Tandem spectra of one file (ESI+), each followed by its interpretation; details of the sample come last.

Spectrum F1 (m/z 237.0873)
118.065	1
120.081	1
146.060	2	C9H8NO+ (loss of C2H5NO3)
147.092	1
148.076	2	C9H10NO+ (loss of C2H3NO3)
163.086	2	C9H11N2O+ (loss of C2H2O3)
172.942	2
175.087	3	C10H11N2O+ (loss of CH2O3)
176.107	2
177.066	2	C9H9N2O2+ (loss of C2H4O2)
177.102	2
178.086	2	C10H12NO2+ (loss of CHNO2)
190.953	4
191.082	7	C10H11N2O2+ (loss of CH2O2)
191.119	4
192.066	13	C10H10NO3+ (loss of CH3NO)
193.097	4	C10H13N2O2+ (loss of CO2)
193.133	2
201.066	27	C11H9N2O2+ (loss of 2 H2O)
209.092	3	C10H13N2O3+ (loss of CO)
213.969	2
218.947	3
219.040	2
219.077	43	C11H11N2O3+ (loss of H2O)
219.112	17
220.061	5	C11H10NO4+ (loss of NH3)
220.097	2
237.087	100	precursor
C11H13N2O4+; most likely C11H12N2O4 as [M+H]+. No structure assigned. Observed at 1.2 min.

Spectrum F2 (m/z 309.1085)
89.098	54
124.076	6	C7H10NO+
124.112	10	C8H14N+
135.122	11
138.091	6	C8H12NO+
144.066	25	C6H10NO3+
153.133	6
157.074	16
190.071	7	C7H12NO5+
202.086	4	C12H12NO2+
219.114	5
220.097	4	C12H14NO3+ (loss of C2H3NO3)
245.095	5
246.076	3	C13H12NO4+ (loss of CH5NO2)
247.108	8	C13H15N2O3+ (loss of CH2O3)
249.087	4	C12H13N2O4+ (loss of C2H4O2)
263.103	9	C13H15N2O4+ (loss of CH2O2)
264.108	11
265.119	7	C13H17N2O4+ (loss of CO2)
265.155	6
273.087	12	C14H13N2O4+ (loss of 2 H2O)
273.124	4
291.098	32	C14H15N2O5+ (loss of H2O)
291.135	15
292.083	6
292.123	3
292.204	5
309.109	100	precursor
C14H17N2O6+; most likely C14H16N2O6 as [M+H]+. No structure assigned. Observed at 1.2 min.
Possible structures for C14H16N2O6 [M+H]+ (probability): Indicaxanthin, O=C([O-])C1=CC(=CC=[N+]2CCCC2C(=O)O)CC(C(=O)O)N1: 11% | something else: 89%

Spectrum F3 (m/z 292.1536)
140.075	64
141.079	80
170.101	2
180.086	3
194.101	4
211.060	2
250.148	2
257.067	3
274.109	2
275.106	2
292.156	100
C16H22NO4+; most likely C16H21NO4 as [M+H]+. No structure assigned. A better scan would help confirm this. Observed at 1.2 min.

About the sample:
Source given for the study: environmental samples
MS platform: Q Exactive
Setting: dark incubation experiment
Extract: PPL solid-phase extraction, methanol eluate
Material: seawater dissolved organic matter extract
Time: initial
Data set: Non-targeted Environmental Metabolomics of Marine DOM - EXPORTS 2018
